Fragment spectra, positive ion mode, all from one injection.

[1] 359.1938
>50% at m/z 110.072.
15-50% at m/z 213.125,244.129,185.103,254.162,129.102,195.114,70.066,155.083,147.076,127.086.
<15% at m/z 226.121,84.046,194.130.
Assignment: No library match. No formula scored well. Low-mass fragments fit 84.046 C4H6NO+, 70.066 C4H8N+. Often a marker: 70.066 (proline immonium); isomers are possible. It comes off at 1.1 min.

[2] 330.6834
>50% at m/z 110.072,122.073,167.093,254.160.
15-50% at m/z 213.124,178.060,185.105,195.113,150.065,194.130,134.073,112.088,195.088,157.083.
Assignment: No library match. No formula scored well. It comes off at 1.1 min.

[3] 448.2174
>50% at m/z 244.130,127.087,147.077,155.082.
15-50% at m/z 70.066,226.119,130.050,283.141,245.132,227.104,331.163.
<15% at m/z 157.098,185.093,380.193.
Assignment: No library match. No formula scored well. Low-mass fragments fit 70.066 C4H8N+. Often a marker: 70.066 (proline immonium); isomers are possible. It comes off at 1.6 min.

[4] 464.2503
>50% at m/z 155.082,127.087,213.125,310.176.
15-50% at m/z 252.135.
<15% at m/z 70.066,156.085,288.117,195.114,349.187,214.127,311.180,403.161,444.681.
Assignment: Likely NCC(=O)N1CCCC1C(=O)N1CCCC1C(=O)N1CCCC1C(=O)N1CCCC1C(=O)O or a close isomer (C22H33N5O6, [M+H]+). Estimated probability 0.72. It comes off at 1.7 min.
Chance of each structure for C22H33N5O6 [M+H]+: NCC(=O)N1CCCC1C(=O)N1CCCC1C(=O)N1CCCC1C(=O)N1CCCC1C(=O)O (72%) | not listed (28%)

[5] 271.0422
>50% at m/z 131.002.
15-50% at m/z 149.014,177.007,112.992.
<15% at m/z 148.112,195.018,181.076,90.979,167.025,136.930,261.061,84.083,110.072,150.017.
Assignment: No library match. No formula scored well. Mass differences fit C6H12O6 to 90.979. It comes off at 1.3 min.

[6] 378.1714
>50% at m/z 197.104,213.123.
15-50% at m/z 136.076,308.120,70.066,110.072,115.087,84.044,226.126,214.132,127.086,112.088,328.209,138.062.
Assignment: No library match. No formula scored well. Low-mass fragments fit 115.087 C5H11N2O+, 70.066 C4H8N+. Often a marker: 70.066 (proline immonium); isomers are possible. It comes off at 1.8 min.

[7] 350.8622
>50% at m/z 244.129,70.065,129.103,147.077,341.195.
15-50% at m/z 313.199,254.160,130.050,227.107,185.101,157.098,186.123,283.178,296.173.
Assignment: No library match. No formula scored well. Low-mass fragments fit 70.065 C4H8N+. Often a marker: 70.065 (proline immonium); isomers are possible. It comes off at 1.5 min.

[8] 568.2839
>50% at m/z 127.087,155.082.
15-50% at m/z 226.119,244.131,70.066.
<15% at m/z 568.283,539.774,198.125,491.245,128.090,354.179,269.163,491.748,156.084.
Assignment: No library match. No formula scored well. Low-mass fragments fit 70.066 C4H8N+. Often a marker: 70.066 (proline immonium); isomers are possible. It comes off at 1.2 min.

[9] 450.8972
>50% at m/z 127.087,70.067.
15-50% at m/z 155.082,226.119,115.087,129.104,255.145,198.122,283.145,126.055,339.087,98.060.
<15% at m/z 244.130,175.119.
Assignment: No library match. No formula scored well. Low-mass fragments fit 115.087 C5H11N2O+, 70.067 C4H8N+. Often a marker: 70.067 (proline immonium); isomers are possible. It comes off at 1.0 min.

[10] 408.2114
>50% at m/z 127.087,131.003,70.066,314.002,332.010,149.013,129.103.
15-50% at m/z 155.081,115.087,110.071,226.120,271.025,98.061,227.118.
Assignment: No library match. No formula scored well. Low-mass fragments fit 115.087 C5H11N2O+, 70.066 C4H8N+. Often a marker: 70.066 (proline immonium); isomers are possible. It comes off at 1.1 min.

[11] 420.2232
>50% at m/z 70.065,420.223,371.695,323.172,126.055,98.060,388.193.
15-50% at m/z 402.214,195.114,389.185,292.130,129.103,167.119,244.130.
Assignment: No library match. No formula scored well. Mass differences fit H2O to 402.214. Low-mass fragments fit 70.065 C4H8N+. Often a marker: 70.065 (proline immonium); isomers are possible. It comes off at 1.6 min.

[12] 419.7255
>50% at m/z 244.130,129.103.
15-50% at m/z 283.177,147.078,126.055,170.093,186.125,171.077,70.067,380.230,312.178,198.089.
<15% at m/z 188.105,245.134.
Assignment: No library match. No formula scored well. Low-mass fragments fit 70.067 C4H8N+. Often a marker: 70.067 (proline immonium); isomers are possible. It comes off at 1.2 min.

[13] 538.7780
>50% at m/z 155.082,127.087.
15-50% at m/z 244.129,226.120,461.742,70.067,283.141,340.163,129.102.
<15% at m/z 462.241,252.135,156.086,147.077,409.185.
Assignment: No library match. No formula scored well. Low-mass fragments fit 70.067 C4H8N+. Often a marker: 70.067 (proline immonium); isomers are possible. It comes off at 1.4 min.

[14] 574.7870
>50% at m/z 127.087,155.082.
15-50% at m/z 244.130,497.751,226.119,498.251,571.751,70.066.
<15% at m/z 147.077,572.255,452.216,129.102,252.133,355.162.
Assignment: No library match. No formula scored well. Low-mass fragments fit 70.066 C4H8N+. Often a marker: 70.066 (proline immonium); isomers are possible. It comes off at 1.3 min.

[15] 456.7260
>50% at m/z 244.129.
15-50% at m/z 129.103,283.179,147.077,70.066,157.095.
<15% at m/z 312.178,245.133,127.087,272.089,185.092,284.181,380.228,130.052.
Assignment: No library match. No formula scored well. Low-mass fragments fit 70.066 C4H8N+. Often a marker: 70.066 (proline immonium); isomers are possible. It comes off at 1.2 min.

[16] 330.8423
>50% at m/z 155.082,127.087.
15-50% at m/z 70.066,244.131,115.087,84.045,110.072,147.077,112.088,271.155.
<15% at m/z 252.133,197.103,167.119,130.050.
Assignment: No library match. No formula scored well. Low-mass fragments fit 115.087 C5H11N2O+, 70.066 C4H8N+. Often a marker: 70.066 (proline immonium); isomers are possible. It comes off at 1.5 min.

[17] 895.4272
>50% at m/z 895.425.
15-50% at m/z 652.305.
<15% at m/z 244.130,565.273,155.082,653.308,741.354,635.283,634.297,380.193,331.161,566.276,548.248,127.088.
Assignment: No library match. No formula scored well. It comes off at 1.6 min.

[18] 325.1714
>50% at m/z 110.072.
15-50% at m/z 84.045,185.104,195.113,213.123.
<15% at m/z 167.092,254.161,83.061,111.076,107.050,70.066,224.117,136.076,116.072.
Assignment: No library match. No formula scored well. Low-mass fragments fit 116.072 C5H10NO2+, 84.045 C4H6NO+, 70.066 C4H8N+. Often a marker: 84.045 (glutamate or glutamine fragment); isomers are possible. It comes off at 1.6 min.

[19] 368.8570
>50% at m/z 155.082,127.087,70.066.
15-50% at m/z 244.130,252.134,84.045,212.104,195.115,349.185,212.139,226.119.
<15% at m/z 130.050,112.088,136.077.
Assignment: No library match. No formula scored well. Low-mass fragments fit 70.066 C4H8N+. Often a marker: 70.066 (proline immonium); isomers are possible. It comes off at 1.4 min.

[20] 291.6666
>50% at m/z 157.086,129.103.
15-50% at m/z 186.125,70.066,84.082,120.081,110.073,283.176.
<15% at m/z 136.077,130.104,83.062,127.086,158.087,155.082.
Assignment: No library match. No formula scored well. Low-mass fragments fit 84.082 C5H10N+, 83.062 C4H7N2+, 70.066 C4H8N+. Often a marker: 84.082 (lysine or pipecolate immonium), 70.066 (proline immonium); isomers are possible. It comes off at 0.9 min.

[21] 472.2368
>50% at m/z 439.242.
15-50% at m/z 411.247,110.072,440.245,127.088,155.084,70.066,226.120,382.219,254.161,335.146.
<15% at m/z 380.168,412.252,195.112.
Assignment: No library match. No formula scored well. Low-mass fragments fit 70.066 C4H8N+. Often a marker: 70.066 (proline immonium); isomers are possible. It comes off at 1.3 min.

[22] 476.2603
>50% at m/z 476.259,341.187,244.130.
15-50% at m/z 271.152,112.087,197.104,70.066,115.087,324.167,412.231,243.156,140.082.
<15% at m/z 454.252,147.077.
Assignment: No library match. No formula scored well. Low-mass fragments fit 115.087 C5H11N2O+, 70.066 C4H8N+. Often a marker: 70.066 (proline immonium); isomers are possible. It comes off at 0.9 min.

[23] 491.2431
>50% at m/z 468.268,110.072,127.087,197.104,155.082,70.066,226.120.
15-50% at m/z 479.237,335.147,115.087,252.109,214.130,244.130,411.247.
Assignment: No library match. No formula scored well. Low-mass fragments fit 115.087 C5H11N2O+, 70.066 C4H8N+. Often a marker: 70.066 (proline immonium); isomers are possible. It comes off at 1.7 min.

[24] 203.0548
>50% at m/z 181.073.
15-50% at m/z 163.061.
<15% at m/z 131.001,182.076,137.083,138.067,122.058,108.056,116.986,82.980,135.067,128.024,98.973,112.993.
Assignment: Composition C7H8N4NaO2+; not identified further. This ion alone may not settle the call. Some main peaks are unassigned, so the spectrum may be mixed. It comes off at 1.3 min.

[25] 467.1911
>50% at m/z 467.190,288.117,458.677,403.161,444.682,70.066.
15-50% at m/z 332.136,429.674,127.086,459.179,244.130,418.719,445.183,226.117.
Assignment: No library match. No formula scored well. Low-mass fragments fit 70.066 C4H8N+. Often a marker: 70.066 (proline immonium); isomers are possible. It comes off at 1.5 min.

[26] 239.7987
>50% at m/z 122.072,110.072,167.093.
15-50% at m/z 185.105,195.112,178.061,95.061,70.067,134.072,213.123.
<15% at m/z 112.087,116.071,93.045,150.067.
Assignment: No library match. No formula scored well. It comes off at 1.1 min.

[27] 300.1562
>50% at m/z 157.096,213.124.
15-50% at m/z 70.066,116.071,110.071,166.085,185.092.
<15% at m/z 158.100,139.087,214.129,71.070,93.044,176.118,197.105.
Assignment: Likely Ser-Pro-Pro, NC(CO)C(=O)N1CCCC1C(=O)N1CCCC1C(=O)O or a close isomer (C13H21N3O5, [M+H]+). Estimated probability 0.77. It comes off at 0.9 min.
Chance of each structure for C13H21N3O5 [M+H]+: Ser-Pro-Pro, NC(CO)C(=O)N1CCCC1C(=O)N1CCCC1C(=O)O (77%) | not listed (23%)

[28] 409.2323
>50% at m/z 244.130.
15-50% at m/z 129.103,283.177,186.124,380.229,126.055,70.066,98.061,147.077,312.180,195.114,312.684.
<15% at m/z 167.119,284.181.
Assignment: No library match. No formula scored well. Low-mass fragments fit 70.066 C4H8N+. Often a marker: 70.066 (proline immonium); isomers are possible. It comes off at 1.6 min.

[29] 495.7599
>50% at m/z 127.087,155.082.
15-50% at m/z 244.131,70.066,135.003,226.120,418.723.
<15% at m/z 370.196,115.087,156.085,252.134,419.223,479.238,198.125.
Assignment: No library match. No formula scored well. Low-mass fragments fit 115.087 C5H11N2O+, 70.066 C4H8N+. Often a marker: 70.066 (proline immonium); isomers are possible. It comes off at 1.3 min.

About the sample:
Species: Homo sapiens
Mass spectrometer: maXis
Study design: Saliva from ten healthy volunteers was collected at nine time points over a day, with some time points taken before and after tooth brushing. The study profiles saliva metabolite variation over time and with brushing.
Treatment: after tooth brushing
Extract: methanol
Material: saliva
Time: time point 9
Title: SEED - Saliva Metabolomics
Keywords: SEED, Saliva
